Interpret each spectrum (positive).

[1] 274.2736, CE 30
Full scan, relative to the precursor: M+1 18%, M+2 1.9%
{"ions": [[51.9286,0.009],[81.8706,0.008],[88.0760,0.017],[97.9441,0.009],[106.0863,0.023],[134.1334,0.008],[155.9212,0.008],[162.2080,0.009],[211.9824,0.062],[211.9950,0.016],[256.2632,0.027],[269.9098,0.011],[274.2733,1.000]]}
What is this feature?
Ion formula probably C16H36NO2+. Eluted at 1.4 min.

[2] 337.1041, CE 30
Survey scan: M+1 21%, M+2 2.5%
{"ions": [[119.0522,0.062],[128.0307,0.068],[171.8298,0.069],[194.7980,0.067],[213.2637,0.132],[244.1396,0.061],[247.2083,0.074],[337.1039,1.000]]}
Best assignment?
Composition C18H18NaO5+; not identified further. This ion alone may not settle the call. Eluted at 1.4 min.

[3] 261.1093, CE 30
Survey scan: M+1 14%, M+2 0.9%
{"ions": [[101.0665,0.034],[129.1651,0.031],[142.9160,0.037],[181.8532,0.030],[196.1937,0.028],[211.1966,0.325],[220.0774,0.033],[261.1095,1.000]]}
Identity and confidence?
Ion formula probably C13H18NaO4+. This ion alone may not settle the call. Eluted at 1.4 min.

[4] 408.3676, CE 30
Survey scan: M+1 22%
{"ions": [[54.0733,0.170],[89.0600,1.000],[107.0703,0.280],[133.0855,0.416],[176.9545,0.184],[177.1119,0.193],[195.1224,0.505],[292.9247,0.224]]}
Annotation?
[M+NH4]+ of C22H46O5; a weak lead is 2-[2-[2-(2-tetradecoxyethoxy)ethoxy]ethoxy]ethanol, CCCCCCCCCCCCCCOCCOCCOCCOCCO or something close to it. Class: Organooxygen compounds. (p = 0.51). Eluted at 1.4 min.
Assigned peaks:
- 195.1224: C8H19O5+
- 107.0703: C4H11O3+
Structure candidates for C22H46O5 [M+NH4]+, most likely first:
- 2-[2-[2-(2-tetradecoxyethoxy)ethoxy]ethoxy]ethanol, CCCCCCCCCCCCCCOCCOCCOCCOCCO: 0.37
- other: 0.63

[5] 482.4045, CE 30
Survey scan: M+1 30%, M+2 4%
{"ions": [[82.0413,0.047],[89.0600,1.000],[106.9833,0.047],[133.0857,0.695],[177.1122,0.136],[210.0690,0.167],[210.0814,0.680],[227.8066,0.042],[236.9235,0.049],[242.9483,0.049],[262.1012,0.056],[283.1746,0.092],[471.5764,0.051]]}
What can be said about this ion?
Ion formula probably C25H56NO7+. This spectrum alone may not be enough to confirm it. (p = 0.82). Eluted at 1.4 min.
Assigned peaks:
- 283.1746: C12H27O7+
Structure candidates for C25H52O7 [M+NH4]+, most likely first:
- CCCCCCCCCCCCCOCCOCCOCCOCCOCCOCCO: 0.18
- CCCCCCCCCCCC(C)OCCOCCOCCOCCOCCOCCO (in silico): 0.04
- other: 0.78

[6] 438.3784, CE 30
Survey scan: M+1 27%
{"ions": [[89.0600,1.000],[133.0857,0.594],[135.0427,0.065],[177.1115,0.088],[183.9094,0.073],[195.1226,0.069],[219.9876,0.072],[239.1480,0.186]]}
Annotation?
Ion C23H52NO6+, likely [M+NH4]+ of C23H48O6; structure open. Class: Organooxygen compounds. (p = 0.88). Eluted at 1.4 min.
Assigned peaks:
- 195.1226: C8H19O5+
Structure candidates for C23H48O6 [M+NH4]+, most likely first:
- 2-[2-[2-[2-(2-tridecoxyethoxy)ethoxy]ethoxy]ethoxy]ethanol, CCCCCCCCCCCCCOCCOCCOCCOCCOCCO: 0.13
- CCCCCCCCCCCC(C)OCCOCCOCCOCCOCCO (in silico): 0.08
- CCCCCCCC(CCCCC)OCCOCCOCCOCCOCCO: 0.03
- other: 0.76

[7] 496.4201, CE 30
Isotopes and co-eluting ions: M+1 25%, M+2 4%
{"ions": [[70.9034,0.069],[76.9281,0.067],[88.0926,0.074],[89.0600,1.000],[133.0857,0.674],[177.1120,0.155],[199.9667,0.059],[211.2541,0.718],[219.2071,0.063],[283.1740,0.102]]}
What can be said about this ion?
Ion formula probably C26H58NO7+. This spectrum alone may not be enough to confirm it. (p = 0.82). Eluted at 1.4 min.
Structure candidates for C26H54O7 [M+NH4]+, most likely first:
- 3,6,9,12,15,18-Hexaoxadotriacontan-1-ol, CCCCCCCCCCCCCCOCCOCCOCCOCCOCCOCCO: 0.27
- other: 0.73

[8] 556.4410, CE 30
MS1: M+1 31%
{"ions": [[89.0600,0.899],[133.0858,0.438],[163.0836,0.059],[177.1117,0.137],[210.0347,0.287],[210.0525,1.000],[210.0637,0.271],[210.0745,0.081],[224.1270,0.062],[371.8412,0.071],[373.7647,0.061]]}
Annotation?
Composition C28H62NO9+; not identified further. This scan alone may not settle the call. Eluted at 1.4 min.

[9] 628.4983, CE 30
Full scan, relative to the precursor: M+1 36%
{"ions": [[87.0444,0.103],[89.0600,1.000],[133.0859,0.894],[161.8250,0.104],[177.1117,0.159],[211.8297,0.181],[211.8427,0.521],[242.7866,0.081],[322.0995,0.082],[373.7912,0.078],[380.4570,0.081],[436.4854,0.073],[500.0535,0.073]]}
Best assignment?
[M+NH4]+ of C32H66O10; a weak lead is CCCCCCCCCCCCCCOCCOCCOCCOCCOCCOCCOCCOCCOCCO or something close to it. (p = 0.51). Eluted at 1.4 min.
Assigned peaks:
- 177.1117: C8H17O4+
- 133.0859: C6H13O3+
- 89.0600: C4H9O2+
- 87.0444: C4H7O2+
Structure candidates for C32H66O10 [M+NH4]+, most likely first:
- CCCCCCCCCCCCCCOCCOCCOCCOCCOCCOCCOCCOCCOCCO: 0.36
- other: 0.64

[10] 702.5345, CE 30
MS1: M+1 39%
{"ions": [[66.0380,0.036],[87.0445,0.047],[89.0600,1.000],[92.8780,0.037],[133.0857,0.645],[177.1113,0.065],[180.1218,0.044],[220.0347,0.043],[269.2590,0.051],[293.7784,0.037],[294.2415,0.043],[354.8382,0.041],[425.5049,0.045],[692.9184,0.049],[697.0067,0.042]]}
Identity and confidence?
Ion formula probably C35H76NO12+. (p = 0.58). Eluted at 1.4 min.
Assigned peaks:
- 133.0857: C6H13O3+
- 89.0600: C4H9O2+
- 87.0445: C4H7O2+
Structure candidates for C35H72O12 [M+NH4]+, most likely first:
- CCCCCCCCCCCCCOCCOCCOCCOCCOCCOCCOCCOCCOCCOCCOCCO: 0.22
- other: 0.78

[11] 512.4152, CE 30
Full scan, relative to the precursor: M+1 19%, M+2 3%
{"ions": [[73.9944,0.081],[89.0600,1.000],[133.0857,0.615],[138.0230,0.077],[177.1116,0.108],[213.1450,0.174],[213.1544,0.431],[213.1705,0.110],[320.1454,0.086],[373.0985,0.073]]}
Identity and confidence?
Ion C26H58NO8+, likely [M+NH4]+ of C26H54O8; structure open. This scan alone may not settle the call. (p = 0.87). Eluted at 1.4 min.
Assigned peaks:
- 177.1116: C8H17O4+
- 133.0857: C6H13O3+
- 89.0600: C4H9O2+
Structure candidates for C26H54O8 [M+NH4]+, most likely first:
- Dodecylheptaglycol, CCCCCCCCCCCCOCCOCCOCCOCCOCCOCCOCCO: 0.40
- other: 0.60

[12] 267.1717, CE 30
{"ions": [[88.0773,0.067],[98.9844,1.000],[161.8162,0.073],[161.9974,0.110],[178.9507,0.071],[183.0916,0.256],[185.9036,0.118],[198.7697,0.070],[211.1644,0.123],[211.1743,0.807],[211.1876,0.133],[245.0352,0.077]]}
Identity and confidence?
Ion formula probably C12H28O4P+. The spectrum may be mixed. Eluted at 1.4 min.

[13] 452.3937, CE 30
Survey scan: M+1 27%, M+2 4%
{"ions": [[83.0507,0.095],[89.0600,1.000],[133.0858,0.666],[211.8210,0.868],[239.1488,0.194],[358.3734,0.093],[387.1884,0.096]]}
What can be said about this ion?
Ion formula probably C24H54NO6+. (p = 0.55). Eluted at 1.5 min.
Assigned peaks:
- 239.1488: C10H23O6+
Structure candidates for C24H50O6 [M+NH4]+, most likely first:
- CCCCCCCCCCCCCCOCCOCCOCCOCCOCCO: 0.16
- other: 0.84

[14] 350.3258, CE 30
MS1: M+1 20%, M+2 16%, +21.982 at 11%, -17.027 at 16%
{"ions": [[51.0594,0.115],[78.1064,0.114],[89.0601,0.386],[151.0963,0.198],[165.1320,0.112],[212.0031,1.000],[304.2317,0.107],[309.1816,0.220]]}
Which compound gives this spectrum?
Ion formula probably C19H44NO4+. Much of the strong signal is not assigned to this ion. Eluted at 1.5 min.

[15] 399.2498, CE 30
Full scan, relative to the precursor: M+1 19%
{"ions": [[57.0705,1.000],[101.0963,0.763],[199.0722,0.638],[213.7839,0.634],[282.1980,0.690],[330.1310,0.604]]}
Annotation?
Tentatively Tri(butoxyethyl)phosphate, CCCCOCCOP(=O)(OCCOCCCC)OCCOCCCC (C18H39O7P, [M+H]+). Eluted at 1.5 min.

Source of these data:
MS platform: Thermo Q Exactive HF-X Orbitrap
Run details: run type: pooled QC; method: reversed phase C30, polarity switching; chromatography: Reversed phase; Thermo Accucore C30 (150 x 2.1 mm, 2.6 µm); sec fraction: QC Pool; material: Blood (plasma); sample source: Plasma VLDL Fraction
Dataset: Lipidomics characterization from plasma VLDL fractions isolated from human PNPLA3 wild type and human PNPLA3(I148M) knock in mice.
